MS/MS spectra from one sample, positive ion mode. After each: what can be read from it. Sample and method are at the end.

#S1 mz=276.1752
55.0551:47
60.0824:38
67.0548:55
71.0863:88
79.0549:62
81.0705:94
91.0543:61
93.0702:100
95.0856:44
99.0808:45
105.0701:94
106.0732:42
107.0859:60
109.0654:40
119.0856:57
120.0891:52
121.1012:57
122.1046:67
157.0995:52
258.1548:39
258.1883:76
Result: Tentative composition C20H22N+. A better scan would help confirm this. (p = 0.86). RT 369 s.
Peak formulas, by exact mass: 119.0856 C9H11+; 107.0859 C8H11+; 105.0701 C8H9+; 95.0856 C7H11+; 93.0702 C7H9+; 91.0543 C7H7+; 81.0705 C6H9+; 79.0549 C6H7+; 71.0863 C5H11+; 67.0548 C5H7+; 55.0551 C4H7+

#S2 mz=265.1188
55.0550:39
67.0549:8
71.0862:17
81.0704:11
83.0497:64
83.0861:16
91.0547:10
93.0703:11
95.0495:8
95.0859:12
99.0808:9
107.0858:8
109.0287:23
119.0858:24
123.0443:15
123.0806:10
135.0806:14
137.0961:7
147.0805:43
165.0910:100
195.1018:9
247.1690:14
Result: Tentative composition C13H17N2O4+. (p = 0.60). RT 369 s.
Peak formulas, by exact mass: 195.1018 C11H15O3+ (loss of C2H2N2O); 165.0910 C10H13O2+; 147.0805 C10H11O+; 137.0961 C9H13O+; 135.0806 C9H11O+; 123.0806 C8H11O+; 123.0443 C7H7O2+; 119.0858 C9H11+; 109.0287 C6H5O2+; 107.0858 C8H11+; 99.0808 C6H11O+; 95.0859 C7H11+; 95.0495 C6H7O+; 93.0703 C7H9+; 91.0547 C7H7+; 83.0861 C6H11+; 83.0497 C5H7O+; 81.0704 C6H9+; 71.0862 C5H11+; 67.0549 C5H7+; 55.0550 C4H7+

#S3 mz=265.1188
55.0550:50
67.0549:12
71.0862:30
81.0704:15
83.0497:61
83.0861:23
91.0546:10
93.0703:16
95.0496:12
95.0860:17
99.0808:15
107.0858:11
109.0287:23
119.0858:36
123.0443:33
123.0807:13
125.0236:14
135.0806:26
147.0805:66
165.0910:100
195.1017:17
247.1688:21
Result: Tentative composition C13H17N2O4+. (p = 0.60). RT 369 s.
Peak formulas, by exact mass: 195.1017 C11H15O3+ (loss of C2H2N2O); 165.0910 C10H13O2+; 147.0805 C10H11O+; 135.0806 C9H11O+; 125.0236 C6H5O3+; 123.0807 C8H11O+; 123.0443 C7H7O2+; 119.0858 C9H11+; 109.0287 C6H5O2+; 107.0858 C8H11+; 99.0808 C6H11O+; 95.0860 C7H11+; 95.0496 C6H7O+; 93.0703 C7H9+; 91.0546 C7H7+; 83.0861 C6H11+; 83.0497 C5H7O+; 81.0704 C6H9+; 71.0862 C5H11+; 67.0549 C5H7+; 55.0550 C4H7+

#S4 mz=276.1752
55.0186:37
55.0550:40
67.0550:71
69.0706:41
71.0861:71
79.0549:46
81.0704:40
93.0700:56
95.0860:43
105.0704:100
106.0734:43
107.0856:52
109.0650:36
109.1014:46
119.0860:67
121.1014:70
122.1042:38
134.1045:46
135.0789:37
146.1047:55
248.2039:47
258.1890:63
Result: Tentative composition C20H22N+. A better scan would help confirm this. (p = 0.86). RT 370 s.
Peak formulas, by exact mass: 119.0860 C9H11+; 109.1014 C8H13+; 107.0856 C8H11+; 105.0704 C8H9+; 95.0860 C7H11+; 93.0700 C7H9+; 81.0704 C6H9+; 79.0549 C6H7+; 71.0861 C5H11+; 69.0706 C5H9+; 67.0550 C5H7+; 55.0550 C4H7+

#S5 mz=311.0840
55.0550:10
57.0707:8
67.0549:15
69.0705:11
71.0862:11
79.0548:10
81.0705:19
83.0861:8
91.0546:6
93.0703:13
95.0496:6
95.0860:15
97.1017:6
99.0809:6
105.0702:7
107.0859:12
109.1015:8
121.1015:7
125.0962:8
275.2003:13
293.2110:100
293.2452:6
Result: By mass alone: 109.1015 C8H13+, 107.0859 C8H11+, 105.0702 C8H9+, 97.1017 C7H13+, 95.0860 C7H11+, 93.0703 C7H9+, 91.0546 C7H7+, 83.0861 C6H11+, 81.0705 C6H9+, 79.0548 C6H7+, 71.0862 C5H11+, 69.0705 C5H9+, 67.0549 C5H7+, 57.0707 C4H9+, 55.0550 C4H7+. Formula: undetermined. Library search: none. RT 369 s.

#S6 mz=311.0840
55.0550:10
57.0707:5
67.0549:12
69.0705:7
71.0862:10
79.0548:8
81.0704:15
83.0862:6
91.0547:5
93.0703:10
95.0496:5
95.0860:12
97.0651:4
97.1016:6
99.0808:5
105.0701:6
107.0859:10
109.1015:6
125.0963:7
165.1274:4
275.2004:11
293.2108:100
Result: By mass alone: 109.1015 C8H13+, 107.0859 C8H11+, 105.0701 C8H9+, 97.1016 C7H13+, 95.0860 C7H11+, 93.0703 C7H9+, 91.0547 C7H7+, 83.0862 C6H11+, 81.0704 C6H9+, 79.0548 C6H7+, 71.0862 C5H11+, 69.0705 C5H9+, 67.0549 C5H7+, 55.0550 C4H7+. Formula: undetermined. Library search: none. RT 370 s.

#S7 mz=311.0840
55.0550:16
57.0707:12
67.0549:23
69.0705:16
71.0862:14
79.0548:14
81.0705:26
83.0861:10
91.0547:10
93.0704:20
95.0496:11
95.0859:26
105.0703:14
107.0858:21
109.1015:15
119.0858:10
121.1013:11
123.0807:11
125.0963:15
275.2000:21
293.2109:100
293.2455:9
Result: By mass alone: 119.0858 C9H11+, 109.1015 C8H13+, 107.0858 C8H11+, 105.0703 C8H9+, 95.0859 C7H11+, 93.0704 C7H9+, 91.0547 C7H7+, 83.0861 C6H11+, 81.0705 C6H9+, 79.0548 C6H7+, 71.0862 C5H11+, 69.0705 C5H9+, 67.0549 C5H7+, 57.0707 C4H9+, 55.0550 C4H7+. Formula: undetermined. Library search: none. RT 369 s.

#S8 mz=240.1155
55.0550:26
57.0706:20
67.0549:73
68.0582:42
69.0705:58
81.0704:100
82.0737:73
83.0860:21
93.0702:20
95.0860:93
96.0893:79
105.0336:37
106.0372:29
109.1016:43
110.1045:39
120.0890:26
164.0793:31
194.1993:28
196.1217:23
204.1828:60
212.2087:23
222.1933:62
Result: By mass alone: 109.1016 C8H13+, 95.0860 C7H11+, 93.0702 C7H9+, 83.0860 C6H11+, 81.0704 C6H9+, 69.0705 C5H9+, 67.0549 C5H7+, 57.0706 C4H9+, 55.0550 C4H7+. Formula: undetermined. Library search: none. RT 369 s.

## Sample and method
Source given for the study: chemicals
Mass spectrometer: Q Exactive Plus
Study design: Swab recovery of four drug and metabolite standards (carnitine, cyclobenzaprine, hydroxybupropion, phenylacetyl-L-glutamine) spiked onto metal, bench, glass and floor surfaces. Recovery is tested across spiking concentration and time before swabbing.
Dose: 0.01 uM
Material: hydroxybupropion
Setting: Metal surface
Time: 45 min
Study: Swabbing Project Massive Documents data
Accession: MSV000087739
